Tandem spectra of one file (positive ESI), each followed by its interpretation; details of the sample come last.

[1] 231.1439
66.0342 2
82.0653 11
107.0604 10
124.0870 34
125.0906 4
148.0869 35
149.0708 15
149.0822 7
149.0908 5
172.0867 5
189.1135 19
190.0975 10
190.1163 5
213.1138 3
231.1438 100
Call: C12H16N5+; most likely C12H15N5 as [M+H]+. No structure assigned. What was isolated is the M+1 isotope of that ion. Observed at 13.9 min.

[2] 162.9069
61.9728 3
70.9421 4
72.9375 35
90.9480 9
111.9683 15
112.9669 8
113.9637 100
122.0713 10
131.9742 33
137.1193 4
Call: Reads as inorganic or metal-containing ion. Observed at 5.8 min.

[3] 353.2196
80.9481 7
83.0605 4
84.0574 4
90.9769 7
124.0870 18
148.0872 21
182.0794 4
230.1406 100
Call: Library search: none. Formula: undetermined. Observed at 6.1 min.

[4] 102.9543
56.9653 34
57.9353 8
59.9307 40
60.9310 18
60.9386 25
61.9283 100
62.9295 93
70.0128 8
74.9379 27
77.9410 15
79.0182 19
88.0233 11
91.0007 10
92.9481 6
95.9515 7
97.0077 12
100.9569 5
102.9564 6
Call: Reads as inorganic or metal-containing ion. Observed at 6.1 min.

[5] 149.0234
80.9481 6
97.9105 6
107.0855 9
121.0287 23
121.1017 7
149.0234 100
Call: The ion is C8H5O3+. Observed at 10.5 min.

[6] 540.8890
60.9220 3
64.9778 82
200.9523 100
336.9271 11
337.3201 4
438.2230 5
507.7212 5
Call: Reads as inorganic or metal-containing ion. Observed at 5.9 min.

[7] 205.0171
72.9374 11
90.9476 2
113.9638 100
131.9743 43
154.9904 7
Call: Reads as inorganic or metal-containing ion. Observed at 10.4 min.

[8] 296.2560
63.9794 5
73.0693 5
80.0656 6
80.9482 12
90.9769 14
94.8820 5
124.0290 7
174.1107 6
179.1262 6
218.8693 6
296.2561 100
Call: The ion is C16H35NNaO2+. Another ion of the same compound would help confirm this. Observed at 6.0 min.

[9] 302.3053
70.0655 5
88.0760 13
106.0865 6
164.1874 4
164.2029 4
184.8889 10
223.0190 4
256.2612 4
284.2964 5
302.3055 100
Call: The ion is C18H40NO2+. Observed at 6.0 min.

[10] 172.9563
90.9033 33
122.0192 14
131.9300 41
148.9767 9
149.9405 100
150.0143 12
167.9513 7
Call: Reads as inorganic or metal-containing ion. Observed at 2.3 min.

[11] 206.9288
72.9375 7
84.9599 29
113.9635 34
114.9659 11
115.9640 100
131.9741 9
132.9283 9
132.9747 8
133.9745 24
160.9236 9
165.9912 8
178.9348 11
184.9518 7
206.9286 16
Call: Reads as inorganic or metal-containing ion. Observed at 6.3 min.

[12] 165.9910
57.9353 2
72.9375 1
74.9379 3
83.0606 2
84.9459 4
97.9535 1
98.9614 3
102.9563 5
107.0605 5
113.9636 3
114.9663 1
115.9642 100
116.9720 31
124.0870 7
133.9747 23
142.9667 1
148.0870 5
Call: Reads as inorganic or metal-containing ion. Observed at 6.0 min.

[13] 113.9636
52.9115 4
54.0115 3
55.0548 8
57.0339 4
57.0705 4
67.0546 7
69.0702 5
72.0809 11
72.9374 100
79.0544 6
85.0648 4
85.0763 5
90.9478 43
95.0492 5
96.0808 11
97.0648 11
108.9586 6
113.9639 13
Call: Reads as iron adduct ion (FeC2H4NO+). Observed at 10.7 min.

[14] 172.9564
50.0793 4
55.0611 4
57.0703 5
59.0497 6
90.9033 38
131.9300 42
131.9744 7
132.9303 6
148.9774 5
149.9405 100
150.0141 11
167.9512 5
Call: Reads as inorganic or metal-containing ion. Observed at 10.3 min.

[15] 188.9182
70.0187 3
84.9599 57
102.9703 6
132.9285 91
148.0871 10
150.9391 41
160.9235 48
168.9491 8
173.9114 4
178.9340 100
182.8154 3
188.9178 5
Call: Reads as inorganic or metal-containing ion. Observed at 6.3 min.

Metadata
Acquired on: Q Exactive
Run type: blank
Method: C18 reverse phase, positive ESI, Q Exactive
Study: SD Zoo - Rhino fecal samples 2019
